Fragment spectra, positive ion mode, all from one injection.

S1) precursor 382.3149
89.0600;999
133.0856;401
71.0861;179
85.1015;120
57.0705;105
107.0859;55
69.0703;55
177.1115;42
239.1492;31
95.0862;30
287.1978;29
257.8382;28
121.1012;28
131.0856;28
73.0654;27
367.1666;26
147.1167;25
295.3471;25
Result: [M+NH4]+ of C19H40O6; a weak lead is 3,6,9,12,15-Pentaoxatetracosan-1-ol, CCCCCCCCCOCCOCCOCCOCCOCCO or something close to it. Likely class: Organooxygen compounds. Observed at 552 s.
Possible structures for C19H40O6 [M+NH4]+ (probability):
  3,6,9,12,15-Pentaoxatetracosan-1-ol, CCCCCCCCCOCCOCCOCCOCCOCCO 37%
  CCC(C)CCCCCOCCOCCOCCOCCOCCO 7%
  CCCCCCC(C)COCCOCCOCCOCCOCCO 7%
  CCCC(C)CCCCOCCOCCOCCOCCOCCO 5%
  CCCCCC(C)CCOCCOCCOCCOCCOCCO 5%
  other 39%
Annotated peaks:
  177.1115 C8H17O4+
  133.0856 C6H13O3+
  107.0859 C8H11+
  89.0600 C4H9O2+
  85.1015 C6H13+
  71.0861 C5H11+
  69.0703 C5H9+
  57.0705 C4H9+

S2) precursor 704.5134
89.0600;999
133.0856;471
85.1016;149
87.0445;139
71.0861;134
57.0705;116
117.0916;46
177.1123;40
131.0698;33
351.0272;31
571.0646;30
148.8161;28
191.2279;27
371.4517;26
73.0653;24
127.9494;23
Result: [M+NH4]+ of C34H70O13; a weak lead is CCCCCCCCCCOCCOCCOCCOCCOCCOCCOCCOCCOCCOCCOCCOCCO or something close to it. Likely class: Organooxygen compounds. Observed at 553 s.
Possible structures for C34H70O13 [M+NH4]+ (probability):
  CCCCCCCCCCOCCOCCOCCOCCOCCOCCOCCOCCOCCOCCOCCOCCO 58%
  other 42%
Annotated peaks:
  133.0856 C6H13O3+
  117.0916 C6H13O2+
  89.0600 C4H9O2+
  87.0445 C4H7O2+
  85.1016 C6H13+
  71.0861 C5H11+
  57.0705 C4H9+

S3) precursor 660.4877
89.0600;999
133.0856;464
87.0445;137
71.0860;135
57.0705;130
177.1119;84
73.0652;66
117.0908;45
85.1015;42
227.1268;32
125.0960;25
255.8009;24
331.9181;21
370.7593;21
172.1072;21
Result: [M+NH4]+ of C32H66O12; a weak lead is CCCCCCCCCCOCCOCCOCCOCCOCCOCCOCCOCCOCCOCCOCCO or something close to it. Likely class: Organooxygen compounds. Observed at 554 s.
Possible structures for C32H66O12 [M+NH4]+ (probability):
  CCCCCCCCCCOCCOCCOCCOCCOCCOCCOCCOCCOCCOCCOCCO 60%
  other 40%
Annotated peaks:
  177.1119 C8H17O4+
  133.0856 C6H13O3+
  117.0908 C6H13O2+
  89.0600 C4H9O2+
  87.0445 C4H7O2+
  85.1015 C6H13+
  73.0652 C4H9O+
  71.0860 C5H11+
  57.0705 C4H9+

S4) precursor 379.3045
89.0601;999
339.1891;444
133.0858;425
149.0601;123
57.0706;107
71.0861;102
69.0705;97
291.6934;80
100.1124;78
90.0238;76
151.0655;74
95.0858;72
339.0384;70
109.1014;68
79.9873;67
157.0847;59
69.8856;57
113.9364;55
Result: Ion formula probably C20H43O6+. Observed at 566 s.
Possible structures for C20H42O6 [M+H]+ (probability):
  2-[2-[2-[2-(2-decoxyethoxy)ethoxy]ethoxy]ethoxy]ethanol, CCCCCCCCCCOCCOCCOCCOCCOCCO 39%
  CC(C)CCCCCCCOCCOCCOCCOCCOCCO 12%
  other 49%
Annotated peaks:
  133.0858 C6H13O3+
  109.1014 C8H13+
  95.0858 C7H11+
  89.0601 C4H9O2+
  71.0861 C5H11+
  69.0705 C5H9+
  57.0706 C4H9+

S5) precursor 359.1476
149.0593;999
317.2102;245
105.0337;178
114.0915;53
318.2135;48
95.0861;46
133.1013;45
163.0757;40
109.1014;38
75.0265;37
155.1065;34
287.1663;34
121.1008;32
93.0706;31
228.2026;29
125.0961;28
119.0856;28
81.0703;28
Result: Tentatively Triethylene glycol dibenzoate, O=C(OCCOCCOCCOC(=O)c1ccccc1)c1ccccc1 (C20H22O6, [M+H]+). Likely class: Benzene and substituted derivatives. Observed at 568 s.
Possible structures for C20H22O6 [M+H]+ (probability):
  Triethylene glycol dibenzoate, O=C(OCCOCCOCCOC(=O)c1ccccc1)c1ccccc1 58%
  other 42%
Annotated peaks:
  163.0757 C10H11O2+
  149.0593 C9H9O2+
  133.1013 C10H13+
  105.0337 C7H5O+
  95.0861 C7H11+

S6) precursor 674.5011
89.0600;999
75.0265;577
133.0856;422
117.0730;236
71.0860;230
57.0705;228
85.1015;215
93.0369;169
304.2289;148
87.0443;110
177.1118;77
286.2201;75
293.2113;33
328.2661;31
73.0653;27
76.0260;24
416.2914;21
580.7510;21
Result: [M+NH4]+ of C33H68O12; a weak lead is CCCCCCCCCCCOCCOCCOCCOCCOCCOCCOCCOCCOCCOCCOCCO or something close to it. Likely class: Organooxygen compounds. Observed at 572 s.
Possible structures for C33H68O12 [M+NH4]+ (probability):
  CCCCCCCCCCCOCCOCCOCCOCCOCCOCCOCCOCCOCCOCCOCCO 61%
  other 39%
Annotated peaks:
  177.1118 C8H17O4+
  133.0856 C6H13O3+
  89.0600 C4H9O2+
  87.0443 C4H7O2+
  85.1015 C6H13+
  71.0860 C5H11+
  57.0705 C4H9+

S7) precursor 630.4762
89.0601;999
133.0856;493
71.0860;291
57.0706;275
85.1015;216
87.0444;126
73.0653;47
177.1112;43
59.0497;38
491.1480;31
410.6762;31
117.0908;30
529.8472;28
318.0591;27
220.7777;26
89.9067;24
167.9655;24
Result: [M+NH4]+ of C31H64O11; a weak lead is CCCCCCCCCCCOCCOCCOCCOCCOCCOCCOCCOCCOCCOCCO or something close to it. Likely class: Organooxygen compounds. Observed at 572 s.
Possible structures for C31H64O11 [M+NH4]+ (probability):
  CCCCCCCCCCCOCCOCCOCCOCCOCCOCCOCCOCCOCCOCCO 60%
  other 40%
Annotated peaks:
  177.1112 C8H17O4+
  133.0856 C6H13O3+
  89.0601 C4H9O2+
  87.0444 C4H7O2+
  85.1015 C6H13+
  73.0653 C4H9O+
  71.0860 C5H11+
  57.0706 C4H9+

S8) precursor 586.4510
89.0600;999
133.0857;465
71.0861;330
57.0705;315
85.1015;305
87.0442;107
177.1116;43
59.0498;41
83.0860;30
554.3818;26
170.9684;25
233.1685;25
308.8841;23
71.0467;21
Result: [M+NH4]+ of C29H60O10; a weak lead is CCCCCCCCCCCOCCOCCOCCOCCOCCOCCOCCOCCOCCO or something close to it. Likely class: Organooxygen compounds. Observed at 575 s.
Possible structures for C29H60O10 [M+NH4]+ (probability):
  CCCCCCCCCCCOCCOCCOCCOCCOCCOCCOCCOCCOCCO 53%
  other 47%
Annotated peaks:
  177.1116 C8H17O4+
  133.0857 C6H13O3+
  89.0600 C4H9O2+
  87.0442 C4H7O2+
  85.1015 C6H13+
  71.0861 C5H11+
  59.0498 C3H7O+
  57.0705 C4H9+

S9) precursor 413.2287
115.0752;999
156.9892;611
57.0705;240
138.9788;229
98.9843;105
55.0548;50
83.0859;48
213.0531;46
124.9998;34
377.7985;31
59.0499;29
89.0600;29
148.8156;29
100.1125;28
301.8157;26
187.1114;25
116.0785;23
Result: Ion C18H38O8P+, likely [M+H]+ of C18H37O8P; structure open. Observed at 575 s.
Possible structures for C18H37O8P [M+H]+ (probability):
  bis(2-butoxyethyl) 2-(4-oxobutoxy)ethyl phosphate, CCCCOCCOP(=O)(OCCOCCCC)OCCOCCCC=O 39%
  CCCCOP(=O)(OCCCC)OCCOCCOCC(C)(C)C(=O)OC 10%
  other 51%
Annotated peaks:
  156.9892 C2H6O6P+
  138.9788 C2H4O5P+
  115.0752 C6H11O2+
  98.9843 H4O4P+
  83.0859 C6H11+
  57.0705 C4H9+
  55.0548 C4H7+

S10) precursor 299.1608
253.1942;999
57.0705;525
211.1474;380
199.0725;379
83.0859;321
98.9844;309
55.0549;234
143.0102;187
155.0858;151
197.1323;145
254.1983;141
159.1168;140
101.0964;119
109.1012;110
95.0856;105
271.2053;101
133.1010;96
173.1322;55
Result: Tentatively Bis(2-butoxyethyl) hydrogen phosphate, CCCCOCCOP(=O)(O)OCCOCCCC (C12H27O6P, [M+H]+). Likely class: Organic phosphoric acids and derivatives. Observed at 575 s.
Possible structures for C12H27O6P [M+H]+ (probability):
  Bis(2-butoxyethyl) hydrogen phosphate, CCCCOCCOP(=O)(O)OCCOCCCC 65%
  other 35%
Annotated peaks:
  199.0725 C6H16O5P+
  159.1168 C12H15+
  155.0858 C12H11+
  143.0102 C2H8O5P+
  133.1010 C10H13+
  109.1012 C8H13+
  101.0964 C6H13O+
  98.9844 H4O4P+
  95.0856 C7H11+
  83.0859 C6H11+
  57.0705 C4H9+
  55.0549 C4H7+

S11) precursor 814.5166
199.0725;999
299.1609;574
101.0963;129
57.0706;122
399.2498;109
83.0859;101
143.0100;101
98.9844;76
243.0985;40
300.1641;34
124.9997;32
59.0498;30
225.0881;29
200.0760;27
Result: Tentatively Tri(butoxyethyl)phosphate, CCCCOCCOP(=O)(OCCOCCCC)OCCOCCCC (C18H39O7P, [2M+NH4]+). Another ion of the same compound would help confirm this. Observed at 576 s.
Annotated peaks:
  399.2498 C18H40O7P+
  299.1609 C12H28O6P+
  199.0725 C6H16O5P+
  143.0100 C2H8O5P+
  101.0963 C6H13O+
  98.9844 H4O4P+
  83.0859 C6H11+
  57.0706 C4H9+

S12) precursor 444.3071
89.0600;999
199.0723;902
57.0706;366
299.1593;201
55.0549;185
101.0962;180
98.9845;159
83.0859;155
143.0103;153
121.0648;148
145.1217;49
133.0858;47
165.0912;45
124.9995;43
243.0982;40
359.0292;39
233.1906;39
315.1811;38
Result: Ion formula probably C20H47NO7P+. Observed at 577 s.
Annotated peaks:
  243.0982 C8H20O6P+
  199.0723 C6H16O5P+
  165.0912 C10H13O2+
  145.1217 C8H17O2+
  143.0103 C2H8O5P+
  133.0858 C6H13O3+
  124.9995 C2H6O4P+
  121.0648 C8H9O+
  101.0962 C6H13O+
  98.9845 H4O4P+
  89.0600 C4H9O2+
  83.0859 C6H11+
  57.0706 C4H9+
  55.0549 C4H7+

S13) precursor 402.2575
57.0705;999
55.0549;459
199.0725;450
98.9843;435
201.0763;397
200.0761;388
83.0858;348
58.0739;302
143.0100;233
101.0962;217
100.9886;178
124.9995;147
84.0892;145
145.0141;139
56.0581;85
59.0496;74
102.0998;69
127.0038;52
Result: Low-mass fragments fit 101.0962 C6H13O+, 83.0858 C6H11+, 59.0496 C3H7O+, 55.0549 C4H7+. No formula scored well. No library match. Observed at 579 s.

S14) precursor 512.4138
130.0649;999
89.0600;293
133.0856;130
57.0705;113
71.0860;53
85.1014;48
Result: Composition C26H58NO8+; not identified further. Likely class: Organooxygen compounds. This scan alone may not settle the call. Observed at 584 s.
Annotated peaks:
  133.0856 C6H13O3+
  89.0600 C4H9O2+
  85.1014 C6H13+
  71.0860 C5H11+
  57.0705 C4H9+

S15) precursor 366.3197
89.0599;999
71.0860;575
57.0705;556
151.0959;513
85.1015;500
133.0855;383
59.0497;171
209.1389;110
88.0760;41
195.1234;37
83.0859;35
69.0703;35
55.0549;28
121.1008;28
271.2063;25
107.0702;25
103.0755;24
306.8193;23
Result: [M+NH4]+ of C19H40O5; a weak lead is 2-[2-[2-(2-undecoxyethoxy)ethoxy]ethoxy]ethanol, CCCCCCCCCCCOCCOCCOCCOCCO or something close to it. Likely class: Organooxygen compounds. Observed at 588 s.
Possible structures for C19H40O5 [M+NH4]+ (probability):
  2-[2-[2-(2-undecoxyethoxy)ethoxy]ethoxy]ethanol, CCCCCCCCCCCOCCOCCOCCOCCO 40%
  2-[2-[2-[2-(3-methyldecoxy)ethoxy]ethoxy]ethoxy]ethanol, CCCCCCCC(C)CCOCCOCCOCCOCCO 3%
  other 57%
Annotated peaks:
  209.1389 C9H21O5+
  151.0959 C6H15O4+
  85.1015 C6H13+
  71.0860 C5H11+
  59.0497 C3H7O+
  57.0705 C4H9+

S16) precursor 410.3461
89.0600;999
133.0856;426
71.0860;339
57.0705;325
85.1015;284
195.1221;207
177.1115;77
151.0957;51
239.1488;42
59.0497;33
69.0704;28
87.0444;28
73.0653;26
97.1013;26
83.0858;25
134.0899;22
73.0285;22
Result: [M+NH4]+ of C21H44O6; a weak lead is 2-[2-[2-[2-(2-undecoxyethoxy)ethoxy]ethoxy]ethoxy]ethanol, CCCCCCCCCCCOCCOCCOCCOCCOCCO or something close to it. Likely class: Organooxygen compounds. Observed at 589 s.
Possible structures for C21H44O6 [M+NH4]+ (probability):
  2-[2-[2-[2-(2-undecoxyethoxy)ethoxy]ethoxy]ethoxy]ethanol, CCCCCCCCCCCOCCOCCOCCOCCOCCO 56%
  CC(C)CCCCCCCCOCCOCCOCCOCCOCCO 6%
  CCCCCCCC(C)CCOCCOCCOCCOCCOCCO 5%
  CCC(C)CCCCCCCOCCOCCOCCOCCOCCO 5%
  other 28%
Annotated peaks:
  239.1488 C10H23O6+
  195.1221 C8H19O5+
  151.0957 C6H15O4+
  85.1015 C6H13+
  71.0860 C5H11+
  57.0705 C4H9+

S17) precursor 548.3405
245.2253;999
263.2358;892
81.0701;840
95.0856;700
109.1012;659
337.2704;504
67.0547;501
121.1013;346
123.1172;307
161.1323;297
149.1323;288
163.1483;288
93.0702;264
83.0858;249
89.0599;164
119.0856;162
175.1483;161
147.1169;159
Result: Ion C27H50NO10+, likely [M+NH4]+ of C27H46O10; structure open. Likely class: Fatty Acyls. Observed at 589 s.
Annotated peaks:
  263.2358 C18H31O+
  245.2253 C18H29+
  175.1483 C13H19+
  163.1483 C12H19+
  161.1323 C12H17+
  149.1323 C11H17+
  147.1169 C11H15+
  123.1172 C9H15+
  121.1013 C9H13+
  119.0856 C9H11+
  109.1012 C8H13+
  95.0856 C7H11+
  93.0702 C7H9+
  89.0599 C4H9O2+
  83.0858 C6H11+
  81.0701 C6H9+
  67.0547 C5H7+

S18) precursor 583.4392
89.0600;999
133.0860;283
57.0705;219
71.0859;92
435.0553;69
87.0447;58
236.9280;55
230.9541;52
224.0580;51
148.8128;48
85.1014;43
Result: [M+H]+ of C30H62O10; probably Polidocanol, CCCCCCCCCCCCOCCOCCOCCOCCOCCOCCOCCOCCOCCO or a near isomer. Likely class: Organooxygen compounds. Observed at 600 s.
Possible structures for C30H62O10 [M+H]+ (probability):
  Polidocanol, CCCCCCCCCCCCOCCOCCOCCOCCOCCOCCOCCOCCOCCO 84%
  other 16%
Annotated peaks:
  133.0860 C6H13O3+
  89.0600 C4H9O2+
  87.0447 C4H7O2+
  85.1014 C6H13+
  71.0859 C5H11+
  57.0705 C4H9+

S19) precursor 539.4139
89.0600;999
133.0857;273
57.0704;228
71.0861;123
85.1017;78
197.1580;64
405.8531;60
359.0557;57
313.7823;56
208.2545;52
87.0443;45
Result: [M+H]+ of C28H58O9; probably Octaethylene glycol monododecyl ether, CCCCCCCCCCCCOCCOCCOCCOCCOCCOCCOCCOCCO or a near isomer. Likely class: Organooxygen compounds. Observed at 601 s.
Possible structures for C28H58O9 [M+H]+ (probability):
  Octaethylene glycol monododecyl ether, CCCCCCCCCCCCOCCOCCOCCOCCOCCOCCOCCOCCO 70%
  other 30%
Annotated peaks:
  133.0857 C6H13O3+
  89.0600 C4H9O2+
  87.0443 C4H7O2+
  85.1017 C6H13+
  71.0861 C5H11+
  57.0704 C4H9+

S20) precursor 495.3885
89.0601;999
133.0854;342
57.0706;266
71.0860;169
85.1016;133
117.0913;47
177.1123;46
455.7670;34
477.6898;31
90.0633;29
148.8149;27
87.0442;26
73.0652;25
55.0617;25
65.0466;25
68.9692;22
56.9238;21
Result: [M+H]+ of C26H54O8; a weak lead is Dodecylheptaglycol, CCCCCCCCCCCCOCCOCCOCCOCCOCCOCCOCCO or something close to it. Likely class: Organooxygen compounds. Observed at 605 s.
Possible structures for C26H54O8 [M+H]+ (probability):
  Dodecylheptaglycol, CCCCCCCCCCCCOCCOCCOCCOCCOCCOCCOCCO 50%
  other 50%
Annotated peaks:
  177.1123 C8H17O4+
  133.0854 C6H13O3+
  117.0913 C6H13O2+
  89.0601 C4H9O2+
  85.1016 C6H13+
  71.0860 C5H11+
  57.0706 C4H9+

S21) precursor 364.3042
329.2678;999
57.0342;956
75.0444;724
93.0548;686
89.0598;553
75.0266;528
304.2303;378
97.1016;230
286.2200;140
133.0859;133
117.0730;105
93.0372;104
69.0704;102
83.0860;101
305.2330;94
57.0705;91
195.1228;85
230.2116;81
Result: Ion formula probably C19H42NO5+. Observed at 606 s.
Annotated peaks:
  329.2678 C19H37O4+ (loss of H2O + NH3)
  230.2116 C13H28NO2+
  195.1228 C8H19O5+
  97.1016 C7H13+
  93.0548 C3H9O3+
  83.0860 C6H11+
  75.0444 C3H7O2+
  69.0704 C5H9+
  57.0705 C4H9+
  57.0342 C3H5O+

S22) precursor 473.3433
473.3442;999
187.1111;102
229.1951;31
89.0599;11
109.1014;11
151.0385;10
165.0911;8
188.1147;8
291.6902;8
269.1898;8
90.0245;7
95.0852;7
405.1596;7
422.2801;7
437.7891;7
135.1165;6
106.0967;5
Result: Ion C24H50NaO7+, likely [M+Na]+ of C24H50O7; structure open. Another ion of the same compound would help confirm this. Observed at 609 s.
Annotated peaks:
  473.3442 C24H50NaO7+ precursor
  229.1951 C17H25+
  187.1111 C13H15O+
  165.0911 C10H13O2+
  135.1165 C10H15+
  109.1014 C8H13+
  95.0852 C7H11+

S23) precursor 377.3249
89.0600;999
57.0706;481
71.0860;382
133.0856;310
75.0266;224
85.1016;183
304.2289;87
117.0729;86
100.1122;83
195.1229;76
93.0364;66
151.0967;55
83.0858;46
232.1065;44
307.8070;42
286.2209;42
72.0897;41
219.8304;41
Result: [M+H]+ of C21H44O5; a weak lead is 2-[2-[2-(2-tridecoxyethoxy)ethoxy]ethoxy]ethanol, CCCCCCCCCCCCCOCCOCCOCCOCCO or something close to it. Likely class: Organooxygen compounds. Observed at 613 s.
Possible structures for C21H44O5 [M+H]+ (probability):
  2-[2-[2-(2-tridecoxyethoxy)ethoxy]ethoxy]ethanol, CCCCCCCCCCCCCOCCOCCOCCOCCO 55%
  other 45%
Annotated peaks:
  195.1229 C8H19O5+
  151.0967 C6H15O4+
  85.1016 C6H13+
  83.0858 C6H11+
  71.0860 C5H11+
  57.0706 C4H9+

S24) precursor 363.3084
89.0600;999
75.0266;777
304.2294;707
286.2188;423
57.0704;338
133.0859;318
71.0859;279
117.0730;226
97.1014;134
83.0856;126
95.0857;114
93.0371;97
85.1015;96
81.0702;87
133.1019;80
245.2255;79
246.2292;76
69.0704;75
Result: [M+H]+ of C20H42O5; probably 3,6,9,12-Tetraoxatetracosan-1-ol, CCCCCCCCCCCCOCCOCCOCCOCCO or a near isomer. Likely class: Organooxygen compounds. This scan alone may not settle the call. Observed at 630 s.
Possible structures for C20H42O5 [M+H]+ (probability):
  3,6,9,12-Tetraoxatetracosan-1-ol, CCCCCCCCCCCCOCCOCCOCCOCCO 73%
  other 27%
Annotated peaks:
  245.2255 C18H29+
  133.1019 C10H13+
  97.1014 C7H13+
  95.0857 C7H11+
  85.1015 C6H13+
  83.0856 C6H11+
  81.0702 C6H9+
  71.0859 C5H11+
  69.0704 C5H9+
  57.0704 C4H9+

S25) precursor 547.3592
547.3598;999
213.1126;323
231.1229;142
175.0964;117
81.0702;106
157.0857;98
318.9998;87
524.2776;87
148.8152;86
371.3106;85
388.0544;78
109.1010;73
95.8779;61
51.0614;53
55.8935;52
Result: [M+K]+ of C27H56O8; a weak lead is CCCCCCCCCCCCCOCCOCCOCCOCCOCCOCCOCCO or something close to it. Likely class: Organooxygen compounds. Another ion of the same compound would help confirm this. Observed at 633 s.
Annotated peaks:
  547.3598 C27H56KO8+ precursor
  231.1229 C11H19O5+
  213.1126 C11H17O4+
  175.0964 C8H15O4+
  157.0857 C8H13O3+
  109.1010 C8H13+
  81.0702 C6H9+

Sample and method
Listed for the study as a whole: Bacteria, Fungi
Mass spectrometer: Q Exactive Plus
Preparation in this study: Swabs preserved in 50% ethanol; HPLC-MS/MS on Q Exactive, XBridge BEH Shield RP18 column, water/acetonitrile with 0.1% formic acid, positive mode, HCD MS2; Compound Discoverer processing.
Material: building material coupon swab
Setting: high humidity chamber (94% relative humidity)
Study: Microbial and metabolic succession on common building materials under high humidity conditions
